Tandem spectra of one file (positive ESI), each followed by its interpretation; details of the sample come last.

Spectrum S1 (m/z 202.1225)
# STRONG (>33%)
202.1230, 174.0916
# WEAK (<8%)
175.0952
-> [M+H]+ of C13H15NO; best candidate, uncertain: 6-ethoxy-2,4-dimethylquinoline, CCOc1ccc2nc(C)cc(C)c2c1. Estimated probability 0.66. It comes off at 407 s.
Peaks:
202.1230 = C13H16NO+ (precursor)
174.0916 = C11H12NO+
Structure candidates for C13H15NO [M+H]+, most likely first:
6-ethoxy-2,4-dimethylquinoline, CCOc1ccc2nc(C)cc(C)c2c1 0.66
something else 0.34

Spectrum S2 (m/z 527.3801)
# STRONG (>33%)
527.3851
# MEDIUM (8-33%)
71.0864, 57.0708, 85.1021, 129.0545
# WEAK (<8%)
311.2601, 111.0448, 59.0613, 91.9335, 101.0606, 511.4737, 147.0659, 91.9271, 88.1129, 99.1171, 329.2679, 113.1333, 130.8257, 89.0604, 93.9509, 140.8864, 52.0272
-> Low-mass fragments fit 113.1333 C8H17+, 99.1171 C7H15+, 89.0604 C4H9O2+, 88.1129 C5H14N+, 85.1021 C6H13+, 71.0864 C5H11+, 59.0613 C2H7N2+, 57.0708 C4H9+. It comes off at 408 s.

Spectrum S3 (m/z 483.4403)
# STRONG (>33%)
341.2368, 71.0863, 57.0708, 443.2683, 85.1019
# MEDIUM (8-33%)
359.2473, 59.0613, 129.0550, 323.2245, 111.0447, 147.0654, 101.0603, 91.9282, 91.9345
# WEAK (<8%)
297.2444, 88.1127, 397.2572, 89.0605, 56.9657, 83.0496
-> Likely formula C30H58O4 ([M+H]+, ion C30H59O4+). Some main peaks are unassigned, so the spectrum may be mixed. It comes off at 408 s.

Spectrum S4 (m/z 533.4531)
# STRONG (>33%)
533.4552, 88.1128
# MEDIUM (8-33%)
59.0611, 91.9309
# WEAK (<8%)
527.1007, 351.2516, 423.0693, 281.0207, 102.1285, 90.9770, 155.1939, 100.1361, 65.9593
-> The ion is C32H62NaO4+. This ion alone may not settle the call. It comes off at 409 s.

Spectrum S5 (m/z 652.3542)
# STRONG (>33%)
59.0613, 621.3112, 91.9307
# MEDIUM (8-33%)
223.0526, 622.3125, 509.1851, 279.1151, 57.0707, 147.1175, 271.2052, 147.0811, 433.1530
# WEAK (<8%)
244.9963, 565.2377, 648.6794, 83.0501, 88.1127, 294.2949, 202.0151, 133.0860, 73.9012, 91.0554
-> Precursor loses CH5N to 621.3112. Low-mass fragments fit 147.1175 C11H15+, 91.0554 C7H7+, 88.1127 C5H14N+, 59.0613 C2H7N2+, 57.0707 C4H9+. It comes off at 409 s.

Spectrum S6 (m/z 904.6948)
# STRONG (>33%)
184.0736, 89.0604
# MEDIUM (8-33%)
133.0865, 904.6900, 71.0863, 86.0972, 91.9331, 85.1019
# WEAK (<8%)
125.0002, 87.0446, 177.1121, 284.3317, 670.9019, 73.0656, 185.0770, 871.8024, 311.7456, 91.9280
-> Low-mass fragments fit 89.0604 C4H9O2+, 87.0446 C4H7O2+, 86.0972 C5H12N+, 85.1019 C6H13+, 71.0863 C5H11+. Often a marker: 89.0604 (polyethylene glycol unit); isomers are possible. It comes off at 409 s.

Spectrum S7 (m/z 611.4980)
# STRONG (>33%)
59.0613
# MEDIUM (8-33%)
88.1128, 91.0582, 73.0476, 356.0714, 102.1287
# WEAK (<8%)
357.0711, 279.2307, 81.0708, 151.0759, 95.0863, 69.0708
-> Low-mass fragments fit 102.1287 C6H16N+, 95.0863 C7H11+, 88.1128 C5H14N+, 81.0708 C6H9+, 59.0613 C2H7N2+. It comes off at 410 s.

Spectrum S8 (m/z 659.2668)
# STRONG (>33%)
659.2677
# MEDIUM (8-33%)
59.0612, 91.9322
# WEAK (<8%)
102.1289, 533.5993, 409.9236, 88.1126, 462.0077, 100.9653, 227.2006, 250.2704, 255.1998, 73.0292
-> Tentative composition C33H50KO7P2+. This ion alone may not settle the call. It comes off at 412 s.

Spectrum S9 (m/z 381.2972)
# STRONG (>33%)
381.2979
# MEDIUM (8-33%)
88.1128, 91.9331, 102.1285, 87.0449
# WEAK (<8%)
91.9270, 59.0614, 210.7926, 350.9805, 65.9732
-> The ion is C21H42NaO4+. This ion alone may not settle the call. It comes off at 412 s.

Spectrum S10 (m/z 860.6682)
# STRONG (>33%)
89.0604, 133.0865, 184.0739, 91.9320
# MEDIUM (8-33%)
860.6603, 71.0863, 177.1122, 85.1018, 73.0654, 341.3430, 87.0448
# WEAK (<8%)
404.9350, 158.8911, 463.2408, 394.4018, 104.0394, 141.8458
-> Low-mass fragments fit 89.0604 C4H9O2+, 87.0448 C4H7O2+, 85.1018 C6H13+, 71.0863 C5H11+. Often a marker: 89.0604 (polyethylene glycol unit); isomers are possible. It comes off at 413 s.

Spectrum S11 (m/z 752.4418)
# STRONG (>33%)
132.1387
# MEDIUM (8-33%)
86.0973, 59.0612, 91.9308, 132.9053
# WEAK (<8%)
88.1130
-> Low-mass fragments fit 132.1387 C7H18NO+, 86.0973 C5H12N+, 59.0612 C2H7N2+. Often a marker: 86.0973 (leucine or isoleucine immonium); isomers are possible. It comes off at 413 s.

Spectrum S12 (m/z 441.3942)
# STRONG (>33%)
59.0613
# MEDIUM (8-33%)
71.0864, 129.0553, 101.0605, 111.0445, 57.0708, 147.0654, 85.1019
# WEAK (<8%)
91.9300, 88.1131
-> Likely formula C27H52O4 ([M+H]+, ion C27H53O4+). Class: Fatty Acyls. Estimated probability 0.90. It comes off at 413 s.
Peaks:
147.0654 = C6H11O4+
129.0553 = C6H9O3+
111.0445 = C6H7O2+
101.0605 = C5H9O2+
85.1019 = C6H13+
71.0864 = C5H11+
57.0708 = C4H9+
Structure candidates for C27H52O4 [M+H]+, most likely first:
CCCCCCCCCCCCCOC(=O)CCCCC(=O)OCCCCCCCC (in silico) 0.14
something else 0.86

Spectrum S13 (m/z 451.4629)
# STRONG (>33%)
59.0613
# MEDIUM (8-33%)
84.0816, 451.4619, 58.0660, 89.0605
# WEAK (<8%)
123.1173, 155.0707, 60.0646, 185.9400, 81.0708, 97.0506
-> Tentative composition C29H59N2O+. Estimated probability 0.57. It comes off at 414 s.
Peaks:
451.4619 = C29H59N2O+ (precursor)
123.1173 = C9H15+
84.0816 = C5H10N+
81.0708 = C6H9+
59.0613 = C2H7N2+
58.0660 = C3H8N+
Structure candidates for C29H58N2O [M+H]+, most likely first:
CCCCCCCCCCCCCCCCCCCC(=O)NC1CC(C)(C)NC(C)(C)C1 (in silico) 0.15
something else 0.85

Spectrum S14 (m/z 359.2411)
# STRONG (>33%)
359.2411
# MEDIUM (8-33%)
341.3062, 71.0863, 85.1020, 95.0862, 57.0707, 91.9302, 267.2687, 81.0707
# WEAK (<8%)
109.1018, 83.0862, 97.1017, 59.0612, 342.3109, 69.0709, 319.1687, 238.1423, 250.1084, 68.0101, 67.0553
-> Likely formula C17H36O6 ([M+Na]+, ion C17H36NaO6+). This ion alone may not settle the call. Estimated probability 0.88. It comes off at 415 s.
Peaks:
359.2411 = C17H36NaO6+ (precursor)
109.1018 = C8H13+
97.1017 = C7H13+
95.0862 = C7H11+
85.1020 = C6H13+
83.0862 = C6H11+
81.0707 = C6H9+
71.0863 = C5H11+
69.0709 = C5H9+
67.0553 = C5H7+
57.0707 = C4H9+

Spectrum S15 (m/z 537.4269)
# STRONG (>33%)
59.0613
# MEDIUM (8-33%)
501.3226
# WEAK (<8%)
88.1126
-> Low-mass fragments fit 59.0613 C2H7N2+. Tentative formulas, best first: C31H57N2O5+ 0.39. It comes off at 415 s.

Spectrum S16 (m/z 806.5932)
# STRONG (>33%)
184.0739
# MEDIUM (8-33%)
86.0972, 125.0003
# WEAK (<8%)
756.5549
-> A weak lead: PC 35:1;O2, C43H84NO10P, [M+H]+. Estimated probability 0.57. It comes off at 417 s.
Peaks:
756.5549 = C42H79NO8P+
184.0739 = C5H15NO4P+
125.0003 = C2H6O4P+
86.0972 = C5H12N+

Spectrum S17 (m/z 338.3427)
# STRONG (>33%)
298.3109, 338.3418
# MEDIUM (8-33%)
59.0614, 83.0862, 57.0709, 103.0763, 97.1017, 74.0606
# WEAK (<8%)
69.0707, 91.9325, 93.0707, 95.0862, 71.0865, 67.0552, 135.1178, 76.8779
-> A weak lead: FA 22:1 amide, C22H43NO, [M+H]+. Estimated probability 0.63. It comes off at 422 s.
Peaks:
338.3418 = C22H44NO+ (precursor)
298.3109 = C19H40NO+
135.1178 = C10H15+
97.1017 = C7H13+
95.0862 = C7H11+
93.0707 = C7H9+
83.0862 = C6H11+
74.0606 = C3H8NO+
71.0865 = C5H11+
69.0707 = C5H9+
67.0552 = C5H7+
57.0709 = C4H9+

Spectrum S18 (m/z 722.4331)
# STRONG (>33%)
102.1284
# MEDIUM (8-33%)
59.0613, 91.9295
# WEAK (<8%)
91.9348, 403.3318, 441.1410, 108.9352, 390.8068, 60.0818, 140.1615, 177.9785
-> Low-mass fragments fit 102.1284 C6H16N+, 59.0613 C2H7N2+. It comes off at 423 s.

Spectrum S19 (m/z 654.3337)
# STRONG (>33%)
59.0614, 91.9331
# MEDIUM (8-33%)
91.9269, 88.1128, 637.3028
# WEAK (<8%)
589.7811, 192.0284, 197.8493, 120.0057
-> Tentative composition C33H54NO8P2+. A better scan would help confirm this. Some main peaks are unassigned, so the spectrum may be mixed. It comes off at 423 s.

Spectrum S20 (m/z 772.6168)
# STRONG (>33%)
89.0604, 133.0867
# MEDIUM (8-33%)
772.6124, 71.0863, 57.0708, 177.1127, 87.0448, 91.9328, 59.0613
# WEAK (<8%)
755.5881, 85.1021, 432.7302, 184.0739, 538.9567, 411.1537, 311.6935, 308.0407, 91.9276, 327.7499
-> Tentatively CCCCCCCCCCCCCCCCCCOCCOCCOCCOCCOCCOCCOCCOCCOCCOCCOCCO or a related isomer (C40H82O12, [M+NH4]+). Estimated probability 0.62. It comes off at 427 s.
Peaks:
772.6124 = C40H86NO12+ (precursor)
755.5881 = C40H83O12+
177.1127 = C8H17O4+
133.0867 = C6H13O3+
89.0604 = C4H9O2+
87.0448 = C4H7O2+
85.1021 = C6H13+
71.0863 = C5H11+
57.0708 = C4H9+
Structure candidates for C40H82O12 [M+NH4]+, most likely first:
CCCCCCCCCCCCCCCCCCOCCOCCOCCOCCOCCOCCOCCOCCOCCOCCOCCO 0.62
something else 0.38

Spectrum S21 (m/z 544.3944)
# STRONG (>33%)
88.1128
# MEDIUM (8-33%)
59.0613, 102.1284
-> Low-mass fragments fit 102.1284 C6H16N+, 88.1128 C5H14N+, 59.0613 C2H7N2+. It comes off at 429 s.

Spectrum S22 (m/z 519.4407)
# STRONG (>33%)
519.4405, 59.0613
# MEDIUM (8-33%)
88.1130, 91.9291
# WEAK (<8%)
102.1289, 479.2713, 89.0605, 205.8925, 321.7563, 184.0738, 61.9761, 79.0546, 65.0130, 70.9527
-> The ion is C31H60NaO4+. This ion alone may not settle the call. It comes off at 430 s.

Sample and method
Organism: Homo sapiens
Acquired on: Q-Exactive
Preparation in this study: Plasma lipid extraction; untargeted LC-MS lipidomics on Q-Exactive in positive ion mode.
Clinical group: early-stage lung cancer
Method: positive mode LC-MS, Q-Exactive
Material: plasma
Study: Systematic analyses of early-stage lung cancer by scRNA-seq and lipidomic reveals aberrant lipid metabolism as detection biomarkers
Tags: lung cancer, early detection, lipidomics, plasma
